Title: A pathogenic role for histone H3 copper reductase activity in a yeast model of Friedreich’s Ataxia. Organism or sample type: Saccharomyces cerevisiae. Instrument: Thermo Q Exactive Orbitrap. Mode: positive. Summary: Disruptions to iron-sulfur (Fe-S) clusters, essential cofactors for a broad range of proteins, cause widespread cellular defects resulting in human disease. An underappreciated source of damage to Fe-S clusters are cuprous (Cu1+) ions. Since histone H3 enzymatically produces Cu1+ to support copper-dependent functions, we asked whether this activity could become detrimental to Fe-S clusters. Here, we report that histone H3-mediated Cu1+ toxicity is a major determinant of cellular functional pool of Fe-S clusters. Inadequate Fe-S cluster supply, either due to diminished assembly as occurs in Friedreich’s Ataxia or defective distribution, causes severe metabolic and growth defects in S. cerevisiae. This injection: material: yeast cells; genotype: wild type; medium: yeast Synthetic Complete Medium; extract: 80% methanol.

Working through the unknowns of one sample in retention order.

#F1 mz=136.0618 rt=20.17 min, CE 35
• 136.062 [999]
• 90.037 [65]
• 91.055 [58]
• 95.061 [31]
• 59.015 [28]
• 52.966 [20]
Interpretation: Ion formula probably C5H6N5+. The spectrum may be mixed.

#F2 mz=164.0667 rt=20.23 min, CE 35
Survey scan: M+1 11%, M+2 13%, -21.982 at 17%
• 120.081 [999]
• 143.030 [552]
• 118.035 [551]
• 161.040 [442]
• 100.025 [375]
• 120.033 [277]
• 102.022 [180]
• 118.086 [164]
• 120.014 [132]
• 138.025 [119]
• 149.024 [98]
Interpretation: Not annotated.

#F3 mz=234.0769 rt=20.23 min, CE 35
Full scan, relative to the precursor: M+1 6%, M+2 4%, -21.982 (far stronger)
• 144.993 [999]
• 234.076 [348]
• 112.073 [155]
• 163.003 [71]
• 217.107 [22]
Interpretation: Assigned ions: 144.993 C3H6NaO3S+, 112.073 C4H11NNaO+. Likely formula C7H17NO4S ([M+Na]+, ion C7H17NNaO4S+). Class: Organic sulfonic acids and derivatives. Confidence 0.88.
Ranked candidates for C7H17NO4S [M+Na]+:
- C[N+](C)(CCO)CCCS(=O)(=O)[O-] (0.33)
- none of these (0.67)

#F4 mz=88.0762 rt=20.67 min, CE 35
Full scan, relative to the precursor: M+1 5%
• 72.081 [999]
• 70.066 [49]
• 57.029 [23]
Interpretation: Ion formula probably C4H10NO+.

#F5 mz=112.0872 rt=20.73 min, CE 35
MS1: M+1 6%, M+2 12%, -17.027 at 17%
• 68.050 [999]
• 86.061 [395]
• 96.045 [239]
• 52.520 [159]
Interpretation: Likely formula C5H9N3 ([M+H]+, ion C5H10N3+). Confidence 0.84.
Ranked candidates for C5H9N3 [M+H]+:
- Histamine, NCCc1c[nH]cn1 (0.24)
- none of these (0.76)

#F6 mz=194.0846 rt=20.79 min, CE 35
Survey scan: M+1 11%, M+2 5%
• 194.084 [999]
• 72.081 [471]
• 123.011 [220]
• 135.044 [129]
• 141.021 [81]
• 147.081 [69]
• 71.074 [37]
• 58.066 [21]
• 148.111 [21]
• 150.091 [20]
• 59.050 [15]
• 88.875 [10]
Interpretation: Fragments: 123.011 C3H7O3S+, 72.081 C4H10N+, 58.066 C3H8N+. Tentatively 3-[2-hydroxypropyl(methyl)amino]propane-1-sulfonic acid, CC(O)CN(C)CCCS(=O)(=O)O or a related isomer (C7H17NO4S, [M+H-H2O]+). Confidence 0.50.
Ranked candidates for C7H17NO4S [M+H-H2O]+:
- 3-[2-hydroxypropyl(methyl)amino]propane-1-sulfonic acid, CC(O)CN(C)CCCS(=O)(=O)O (0.27)
- C[N+](C)(CCO)CCCS(=O)(=O)[O-] (0.03)
- none of these (0.70)

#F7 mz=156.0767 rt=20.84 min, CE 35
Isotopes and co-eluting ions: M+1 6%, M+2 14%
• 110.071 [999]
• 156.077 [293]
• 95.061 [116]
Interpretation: Fragment formulas: 110.071 C5H8N3+, 95.061 C5H7N2+. Tentatively histidine, NC(Cc1c[nH]cn1)C(=O)O or a related isomer (C6H9N3O2, [M+H]+). Class: Carboxylic acids and derivatives. Confidence 0.56.
Ranked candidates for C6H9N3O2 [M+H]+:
- histidine, NC(Cc1c[nH]cn1)C(=O)O (0.47)
- none of these (0.53)

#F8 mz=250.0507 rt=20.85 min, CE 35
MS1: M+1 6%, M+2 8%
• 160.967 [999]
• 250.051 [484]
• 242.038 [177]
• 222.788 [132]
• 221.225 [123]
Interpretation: Reads as inorganic or metal-containing ion. Confidence 0.65.

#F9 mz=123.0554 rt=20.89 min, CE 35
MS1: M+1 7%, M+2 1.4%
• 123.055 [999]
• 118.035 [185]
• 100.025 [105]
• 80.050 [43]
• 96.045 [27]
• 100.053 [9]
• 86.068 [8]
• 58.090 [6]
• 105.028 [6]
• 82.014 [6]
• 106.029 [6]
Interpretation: Ion formula probably C6H7N2O+. This spectrum alone may not be enough to confirm it.

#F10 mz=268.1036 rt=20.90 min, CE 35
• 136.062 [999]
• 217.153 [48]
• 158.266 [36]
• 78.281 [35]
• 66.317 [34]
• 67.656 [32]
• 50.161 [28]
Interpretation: Composition C10H14N5O4+; not identified further. A better scan would help confirm this. Confidence 0.97.

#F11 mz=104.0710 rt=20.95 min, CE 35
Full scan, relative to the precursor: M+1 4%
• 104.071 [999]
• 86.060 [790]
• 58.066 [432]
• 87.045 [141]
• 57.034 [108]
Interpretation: Fragment formulas: 87.045 C4H7O2+, 86.060 C4H8NO+, 58.066 C3H8N+, 57.034 C3H5O+. Tentatively 3-aminoisobutanoic acid, CC(CN)C(=O)O (C4H9NO2, [M+H]+). Confidence 0.68.
Ranked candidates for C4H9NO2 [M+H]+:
- 3-aminoisobutanoic acid, CC(CN)C(=O)O (0.68)
- none of these (0.32)

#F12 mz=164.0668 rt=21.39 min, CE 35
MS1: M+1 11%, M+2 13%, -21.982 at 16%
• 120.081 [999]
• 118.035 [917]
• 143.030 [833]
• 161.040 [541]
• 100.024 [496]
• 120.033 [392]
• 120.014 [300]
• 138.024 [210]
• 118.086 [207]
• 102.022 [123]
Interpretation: Unknown.

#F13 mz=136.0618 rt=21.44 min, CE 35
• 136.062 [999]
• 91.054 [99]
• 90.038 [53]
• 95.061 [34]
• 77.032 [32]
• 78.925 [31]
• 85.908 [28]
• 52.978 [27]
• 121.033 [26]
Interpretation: Ion formula probably C5H6N5+. A better scan would help confirm this. The spectrum may be mixed.

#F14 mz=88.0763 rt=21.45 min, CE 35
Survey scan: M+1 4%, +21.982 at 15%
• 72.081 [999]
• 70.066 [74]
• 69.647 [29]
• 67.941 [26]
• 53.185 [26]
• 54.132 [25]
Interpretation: Composition C4H10NO+; not identified further.

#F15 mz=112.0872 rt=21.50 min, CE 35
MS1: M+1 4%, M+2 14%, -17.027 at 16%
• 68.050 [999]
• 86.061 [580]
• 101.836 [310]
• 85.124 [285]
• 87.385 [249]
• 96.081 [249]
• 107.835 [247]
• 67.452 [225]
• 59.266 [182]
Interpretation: Likely formula C5H9N3 ([M+H]+, ion C5H10N3+). Much of the strong signal is not assigned to this ion.

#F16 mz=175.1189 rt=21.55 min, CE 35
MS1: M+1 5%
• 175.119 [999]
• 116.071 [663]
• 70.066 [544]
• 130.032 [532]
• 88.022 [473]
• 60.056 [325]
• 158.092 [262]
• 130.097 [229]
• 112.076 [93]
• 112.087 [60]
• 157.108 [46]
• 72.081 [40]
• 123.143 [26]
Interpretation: Assigned ions: 158.092 C6H12N3O2+, 130.097 C5H12N3O+, 116.071 C5H10NO2+, 70.066 C4H8N+. Tentatively Arginine, NC(N)=NCCCC(N)C(=O)O or a related isomer (C6H14N4O2, [M+H]+). Class: Carboxylic acids and derivatives. Confidence 0.52.
Ranked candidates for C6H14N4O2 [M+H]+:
- Arginine, NC(N)=NCCCC(N)C(=O)O (0.37)
- none of these (0.63)

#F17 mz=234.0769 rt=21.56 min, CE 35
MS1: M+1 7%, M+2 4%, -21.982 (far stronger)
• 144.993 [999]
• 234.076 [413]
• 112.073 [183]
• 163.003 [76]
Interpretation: Likely formula C7H17NO4S ([M+Na]+, ion C7H17NNaO4S+). Class: Organic sulfonic acids and derivatives. Confidence 0.88.
Ranked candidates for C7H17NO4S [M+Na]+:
- C[N+](C)(CCO)CCCS(=O)(=O)[O-] (0.33)
- none of these (0.67)

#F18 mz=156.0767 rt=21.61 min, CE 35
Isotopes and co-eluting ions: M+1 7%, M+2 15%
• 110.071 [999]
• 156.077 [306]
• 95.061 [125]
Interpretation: Fragments: 110.071 C5H8N3+, 95.061 C5H7N2+. Likely histidine, NC(Cc1c[nH]cn1)C(=O)O or a close isomer (C6H9N3O2, [M+H]+). Class: Carboxylic acids and derivatives. Confidence 0.78.
Ranked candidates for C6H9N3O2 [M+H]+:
- histidine, NC(Cc1c[nH]cn1)C(=O)O (0.49)
- none of these (0.51)

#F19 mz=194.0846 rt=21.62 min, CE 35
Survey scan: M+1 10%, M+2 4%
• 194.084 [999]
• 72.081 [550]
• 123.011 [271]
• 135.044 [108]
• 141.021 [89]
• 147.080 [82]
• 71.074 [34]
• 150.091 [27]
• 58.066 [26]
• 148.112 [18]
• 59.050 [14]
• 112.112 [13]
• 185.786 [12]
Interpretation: Peaks explained: 123.011 C3H7O3S+, 72.081 C4H10N+. Tentatively 3-[2-hydroxypropyl(methyl)amino]propane-1-sulfonic acid, CC(O)CN(C)CCCS(=O)(=O)O or a related isomer (C7H17NO4S, [M+H-H2O]+). Confidence 0.50.
Ranked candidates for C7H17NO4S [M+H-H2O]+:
- 3-[2-hydroxypropyl(methyl)amino]propane-1-sulfonic acid, CC(O)CN(C)CCCS(=O)(=O)O (0.27)
- C[N+](C)(CCO)CCCS(=O)(=O)[O-] (0.03)
- none of these (0.70)

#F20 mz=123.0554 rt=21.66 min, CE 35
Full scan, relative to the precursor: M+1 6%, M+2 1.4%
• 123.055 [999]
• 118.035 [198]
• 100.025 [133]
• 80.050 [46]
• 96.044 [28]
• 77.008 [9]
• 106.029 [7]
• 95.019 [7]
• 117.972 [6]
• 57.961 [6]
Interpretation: Ion formula probably C6H7N2O+. This spectrum alone may not be enough to confirm it.

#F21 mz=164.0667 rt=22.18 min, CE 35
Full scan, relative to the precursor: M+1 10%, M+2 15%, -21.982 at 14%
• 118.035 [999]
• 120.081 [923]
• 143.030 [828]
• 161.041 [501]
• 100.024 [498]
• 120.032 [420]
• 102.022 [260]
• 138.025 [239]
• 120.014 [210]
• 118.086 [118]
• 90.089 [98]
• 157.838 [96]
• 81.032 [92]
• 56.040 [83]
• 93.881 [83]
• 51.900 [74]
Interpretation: Not annotated.

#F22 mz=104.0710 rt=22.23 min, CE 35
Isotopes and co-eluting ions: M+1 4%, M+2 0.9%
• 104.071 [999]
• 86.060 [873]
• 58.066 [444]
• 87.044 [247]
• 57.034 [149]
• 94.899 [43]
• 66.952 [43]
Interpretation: Peaks explained: 87.044 C4H7O2+, 86.060 C4H8NO+, 58.066 C3H8N+, 57.034 C3H5O+. Tentatively 3-aminoisobutanoic acid, CC(CN)C(=O)O or a related isomer (C4H9NO2, [M+H]+). Confidence 0.68.
Ranked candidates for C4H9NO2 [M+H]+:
- 3-aminoisobutanoic acid, CC(CN)C(=O)O (0.39)
- none of these (0.61)
